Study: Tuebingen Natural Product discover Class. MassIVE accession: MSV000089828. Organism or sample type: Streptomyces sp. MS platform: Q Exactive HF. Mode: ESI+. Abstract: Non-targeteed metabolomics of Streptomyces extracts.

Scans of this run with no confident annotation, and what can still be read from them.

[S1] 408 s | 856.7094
71.0861 100 C5H11+
73.0651 7 C4H9O+
74.0970 9
75.0446 9 C3H7O2+
87.0444 15 C4H7O2+
89.0600 63
95.0859 9 C7H11+
101.0600 10 C5H9O2+
113.1325 16 C8H17+
133.0862 33
141.8280 6
177.1129 7
219.7508 20
Call: C46H98NO12+; most likely C46H94O12 as [M+NH4]+. No structure assigned. Estimated probability 0.80.
Structure candidates for C46H94O12 [M+NH4]+, most likely first: CCCCCCCCCCCCCCCCOCCOCCOCCOCCOCCOCCOCCOCCOCCOCCOCCOCCCCCCCC 0.09; CCCCCCCCCCCCCCCCCCCCCCCCOCCOCCOCCOCCOCCOCCOCCOCCOCCOCCOCCO (in silico) 0.03; none of these 0.88

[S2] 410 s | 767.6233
57.0341 36 C3H5O+
57.0705 68 C4H9+
59.0498 5 C3H7O+
69.0704 6 C5H9+
71.0861 100 C5H11+
73.0653 7 C4H9O+
75.0446 9 C3H7O2+
81.0702 3
87.0444 11 C4H7O2+
89.0601 76
95.0859 6 C7H11+
101.0600 7 C5H9O2+
113.1326 8 C8H17+
117.0913 4
119.0699 3
131.0701 4
133.0858 28
177.1119 6
Call: Tentative composition C42H87O11+. Estimated probability 0.71.

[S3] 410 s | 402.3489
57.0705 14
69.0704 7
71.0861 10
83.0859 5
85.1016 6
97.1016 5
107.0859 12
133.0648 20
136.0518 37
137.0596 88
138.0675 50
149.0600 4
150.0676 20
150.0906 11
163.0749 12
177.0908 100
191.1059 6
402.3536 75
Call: Fragments with one fitting formula: 107.0859 C8H11+, 85.1016 C6H13+, 83.0859 C6H11+, 71.0861 C5H11+, 69.0704 C5H9+.

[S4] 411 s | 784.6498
57.0341 35 C3H5O+
57.0705 63 C4H9+
59.0497 4
69.0703 5 C5H9+
71.0861 100 C5H11+
73.0653 4 C4H9O+
75.0447 9 C3H7O2+
81.0702 4
87.0445 11 C4H7O2+
89.0601 73
95.0858 8 C7H11+
101.0601 7 C5H9O2+
113.1326 12 C8H17+
131.0702 4
133.0859 29
177.1117 9
184.0733 8
218.8331 4
Call: C42H90NO11+; most likely C42H86O11 as [M+NH4]+. No structure assigned. Estimated probability 0.84.
Structure candidates for C42H86O11 [M+NH4]+, most likely first: CCCCCCCCCCCCCCCCCCCCCCOCCOCCOCCOCCOCCOCCOCCOCCOCCOCCO 0.18; none of these 0.82

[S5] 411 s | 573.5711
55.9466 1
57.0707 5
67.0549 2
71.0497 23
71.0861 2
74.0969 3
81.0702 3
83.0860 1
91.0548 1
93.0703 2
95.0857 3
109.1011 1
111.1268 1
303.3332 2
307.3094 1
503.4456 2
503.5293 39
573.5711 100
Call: Ranked ion formulas (unconfirmed): C38H73N2O+, score 0.65. If right, neutral C38H72N2O, [M+H]+. Under C38H73N2O+: main product ions: 503.5293 C34H67N2+, 95.0857 C7H11+, 93.0703 C7H9+, 81.0702 C6H9+, 74.0969 C4H12N+, 71.0861 C5H11+, 71.0497 C4H7O+, 67.0549 C5H7+, 57.0707 C4H9+.

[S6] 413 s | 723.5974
57.0341 35 C3H5O+
57.0705 67 C4H9+
59.0498 4
69.0704 5 C5H9+
71.0861 100 C5H11+
73.0653 5 C4H9O+
75.0446 9 C3H7O2+
81.0704 3
87.0444 12 C4H7O2+
89.0601 69
95.0859 6 C7H11+
101.0600 8 C5H9O2+
113.1326 9 C8H17+
131.0703 4 C6H11O3+
133.0859 35
149.0811 4 C6H13O4+
177.1119 4
218.2761 4
Call: Tentative composition C40H83O10+. Likely class: Glycerolipids. Estimated probability 0.85.

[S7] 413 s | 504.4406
57.0705 30 C4H9+
69.0703 6 C5H9+
71.0861 20 C5H11+
74.0970 63 C4H12N+
81.0702 8 C6H9+
85.1017 11 C6H13+
95.0861 8 C7H11+
151.0752 23 C9H11O2+
165.0552 10 C9H9O3+
165.0912 10 C10H13O2+
167.0701 100 C9H11O3+
179.0697 7 C10H11O3+
189.0902 7 C12H13O2+
193.0859 13 C11H13O3+
207.1019 18 C12H15O3+
221.1171 10 C13H17O3+
262.2523 10 C18H32N+
431.3510 53
Call: Tentative composition C32H58NO3+. Estimated probability 0.81.

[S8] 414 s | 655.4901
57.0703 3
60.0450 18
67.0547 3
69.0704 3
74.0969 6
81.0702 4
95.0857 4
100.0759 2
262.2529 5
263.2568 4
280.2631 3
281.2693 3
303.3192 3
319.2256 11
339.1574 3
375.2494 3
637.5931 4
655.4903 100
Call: Tentative composition C39H68NaO6+. This ion alone may not settle the call.

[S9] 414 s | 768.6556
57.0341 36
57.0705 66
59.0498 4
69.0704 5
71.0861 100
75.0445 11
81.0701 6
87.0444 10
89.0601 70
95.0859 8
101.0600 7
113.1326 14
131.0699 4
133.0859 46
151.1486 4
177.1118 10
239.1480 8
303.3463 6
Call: Fragments with one fitting formula: 133.0859 C6H13O3+, 113.1326 C8H17+, 101.0600 C5H9O2+, 95.0859 C7H11+, 89.0601 C4H9O2+, 87.0444 C4H7O2+, 81.0701 C6H9+, 75.0445 C3H7O2+, 71.0861 C5H11+. Commonly read as 133.0859 (polyethylene glycol unit), 89.0601 (polyethylene glycol unit), though other structures fit.

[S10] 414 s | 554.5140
57.0705 16 C4H9+
60.0450 100 C2H6NO+
67.0548 9 C5H7+
69.0705 7 C5H9+
71.0861 13 C5H11+
81.0704 13 C6H9+
83.0859 8 C6H11+
85.1014 6 C6H13+
95.0860 18 C7H11+
109.1015 8 C8H13+
219.8276 6
256.2628 14 C16H34NO+
262.2527 32 C18H32N+
280.2634 26 C18H34NO+
298.2733 22
316.2848 8 C18H38NO3+
518.4908 6
536.5023 27
Call: A weak lead: Cer 34:1;O3, C34H67NO4, [M+H]+. Estimated probability 0.64.

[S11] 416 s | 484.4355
56.0502 5 C3H6N+
57.0704 4
58.0658 3
71.0858 3
74.0603 6 C3H8NO+
78.0553 4 C2H8NO2+
81.0704 4
100.0757 8 C5H10NO+
118.0861 6 C5H12NO2+
123.1163 2
142.1225 100 C8H16NO+
174.1490 30 C9H20NO2+
216.7562 2
232.1689 5 C15H22NO+
303.3225 7
311.2938 39 C20H39O2+ loss of C9H19NO2
320.8973 2
Call: Tentative composition C29H58NO4+. Likely class: Fatty Acyls. Estimated probability 0.82.

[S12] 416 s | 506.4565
57.0705 43 C4H9+
71.0861 19 C5H11+
85.1016 11 C6H13+
95.0858 8 C7H11+
109.1013 40 C8H13+
123.1163 8 C9H15+
135.0803 29 C9H11O+
137.0958 8 C9H13O+
139.0752 8 C8H11O2+
149.1324 20 C11H17+
151.1478 9 C11H19+
177.1274 9 C12H17O+
195.1379 18 C12H19O2+
270.3151 100 C18H40N+
432.3832 38 C28H50NO2+ loss of C4H10O
460.4501 24
488.4455 15 C32H58NO2+ loss of H2O
506.4577 29 precursor
Call: C32H60NO3+; most likely C32H59NO3 as [M+H]+. No structure assigned. Estimated probability 0.80.

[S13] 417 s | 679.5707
57.0341 40 C3H5O+
57.0705 70 C4H9+
59.0498 5 C3H7O+
69.0703 4
71.0860 100 C5H11+
75.0445 12 C3H7O2+
81.0701 4 C6H9+
87.0445 11 C4H7O2+
89.0601 87
95.0859 7 C7H11+
101.0599 7 C5H9O2+
107.0701 4 C4H11O3+
113.1326 8 C8H17+
131.0701 4 C6H11O3+
133.0859 22
149.0807 4 C6H13O4+
177.1119 12
195.1230 7 C8H19O5+
Call: Tentative composition C38H79O9+. Estimated probability 0.83.

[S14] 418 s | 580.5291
55.0549 7 C4H7+
60.0450 100 C2H6NO+
67.0547 12 C5H7+
69.0704 16 C5H9+
79.0547 7 C6H7+
81.0703 18 C6H9+
83.0859 12 C6H11+
93.0702 9 C7H9+
95.0859 19 C7H11+
97.1018 8 C7H13+
109.1014 8 C8H13+
121.1013 8 C9H13+
262.2525 32 C18H32N+
280.2629 28 C18H34NO+
298.2735 25 C18H36NO2+
316.2841 9 C18H38NO3+
544.5062 8
562.5184 27 C36H68NO3+ loss of H2O
Call: C36H70NO4+; most likely C36H69NO4 as [M+H]+. No structure assigned. Estimated probability 0.98.

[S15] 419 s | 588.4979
60.0450 100 C2H6NO+
81.0703 30 C6H9+
95.0858 57 C7H11+
102.0551 35 C4H8NO2+
107.0855 30 C8H11+
109.1013 31 C8H13+
121.1013 24 C9H13+
123.1170 22 C9H15+
135.1171 18 C10H15+
137.1325 21 C10H17+
149.1323 24 C11H17+
163.1476 35 C12H19+
175.1470 14
191.1794 27 C14H23+
201.1635 30 C15H21+
552.4756 25
570.4865 40
588.4982 19 precursor
Call: C37H66NO4+; most likely C37H65NO4 as [M+H]+. No structure assigned. Likely class: Prenol lipids. Estimated probability 0.86.
Structure candidates for C37H65NO4 [M+H]+, most likely first: CC(=O)NCC(O)C(O)C(O)CCC(C)C1CCC2(C)C1CCC1(C)C2CCC2C3(C)CCCC(C)(C)C3CCC21C (in silico) 0.15; CC(=O)OC(CN)C(O)C(O)CCC(C)C1CCC2(C)C1CCC1(C)C2CCC2C3(C)CCCC(C)(C)C3CCC21C 0.07; none of these 0.78

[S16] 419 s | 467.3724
55.0549 6 C4H7+
57.0705 41 C4H9+
67.0548 80 C5H7+
69.0704 10 C5H9+
71.0861 31 C5H11+
81.0704 27 C6H9+
83.0860 18 C6H11+
85.1015 18 C6H13+
93.0701 5 C7H9+
95.0859 29 C7H11+
97.1017 8 C7H13+
109.1014 100 C8H13+
119.0856 9 C9H11+
123.1166 5 C9H15+
137.0955 4
173.1165 18 C9H17O3+
219.2790 16
467.3710 17 precursor
Call: Tentative composition C28H51O5+. Estimated probability 0.81.

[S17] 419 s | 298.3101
55.0548 3 C4H7+
57.0705 14 C4H9+
60.0450 16 C2H6NO+
69.0703 4 C5H9+
70.0657 20 C4H8N+
71.0859 8 C5H11+
84.0812 8 C5H10N+
85.1017 5 C6H13+
266.2839 4 C18H36N+ loss of CH4O
298.3107 100 precursor
Call: C19H40NO+; most likely C19H39NO as [M+H]+. No structure assigned. Estimated probability 0.85.

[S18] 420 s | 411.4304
57.0705 38 C4H9+
69.0703 4 C5H9+
71.0860 24 C5H11+
72.0446 3
81.0703 3
83.0858 3
85.1016 11 C6H13+
95.0857 3
97.0650 14 C6H9O+
109.0650 16 C7H9O+
109.1010 3
130.1587 7 C8H20N+
142.9383 3
200.2371 100 C13H30N+
226.2168 7 C14H28NO+ loss of C12H27N
303.3068 2
303.3416 3
411.4288 46 precursor
Call: C26H55N2O+; most likely C26H54N2O as [M+H]+. No structure assigned. Estimated probability 0.90.

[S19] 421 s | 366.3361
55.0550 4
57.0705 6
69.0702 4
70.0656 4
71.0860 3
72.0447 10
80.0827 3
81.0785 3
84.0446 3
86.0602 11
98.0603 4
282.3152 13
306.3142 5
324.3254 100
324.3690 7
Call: The ion is C23H44NO2+.

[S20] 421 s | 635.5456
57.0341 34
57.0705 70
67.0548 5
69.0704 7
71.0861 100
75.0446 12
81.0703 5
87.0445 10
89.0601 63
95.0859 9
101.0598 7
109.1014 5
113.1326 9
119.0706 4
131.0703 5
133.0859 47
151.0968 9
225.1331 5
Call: Fragments with one fitting formula: 151.0968 C6H15O4+, 133.0859 C6H13O3+, 113.1326 C8H17+, 101.0598 C5H9O2+, 95.0859 C7H11+, 89.0601 C4H9O2+, 87.0445 C4H7O2+, 81.0703 C6H9+, 75.0446 C3H7O2+, 71.0861 C5H11+, 69.0704 C5H9+. Commonly read as 133.0859 (polyethylene glycol unit), 89.0601 (polyethylene glycol unit), though other structures fit.

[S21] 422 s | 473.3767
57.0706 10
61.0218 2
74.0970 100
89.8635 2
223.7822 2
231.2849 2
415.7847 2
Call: Ranked ion formulas (unconfirmed): C26H53N2O3S+, score 0.20. Fragments with one fitting formula: 74.0970 C4H12N+.

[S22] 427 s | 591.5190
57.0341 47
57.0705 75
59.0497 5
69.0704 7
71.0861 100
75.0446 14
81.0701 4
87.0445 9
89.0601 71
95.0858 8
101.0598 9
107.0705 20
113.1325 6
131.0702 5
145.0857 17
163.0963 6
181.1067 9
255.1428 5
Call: Fragments with one fitting formula: 145.0857 C7H13O3+, 131.0702 C6H11O3+, 113.1325 C8H17+, 107.0705 C4H11O3+, 101.0598 C5H9O2+, 95.0858 C7H11+, 89.0601 C4H9O2+, 87.0445 C4H7O2+, 75.0446 C3H7O2+, 71.0861 C5H11+, 69.0704 C5H9+. Commonly read as 89.0601 (polyethylene glycol unit), though other structures fit.

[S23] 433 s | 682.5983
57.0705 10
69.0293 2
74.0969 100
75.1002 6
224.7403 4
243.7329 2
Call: Ranked ion formulas (unconfirmed): C41H80NO6+, score 0.49. Fragments with one fitting formula: 74.0969 C4H12N+.

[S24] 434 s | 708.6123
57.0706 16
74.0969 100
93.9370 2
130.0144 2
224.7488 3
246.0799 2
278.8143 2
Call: Ranked ion formulas (unconfirmed): C43H82NO6+, score 0.46. Fragments with one fitting formula: 74.0969 C4H12N+.

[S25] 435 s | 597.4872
55.0549 27 C4H7+
67.0548 87 C5H7+
69.0705 33 C5H9+
79.0547 42 C6H7+
81.0704 100 C6H9+
91.0548 21 C7H7+
93.0702 54 C7H9+
95.0859 82 C7H11+
105.0702 19 C8H9+
107.0859 31 C8H11+
109.1013 29 C8H13+
119.0858 20 C9H11+
121.1013 36 C9H13+
131.0853 11 C10H11+
133.1013 14 C10H13+
135.1168 18 C10H15+
147.1167 12 C11H15+
597.4892 38 precursor
Call: Tentative composition C39H65O4+.
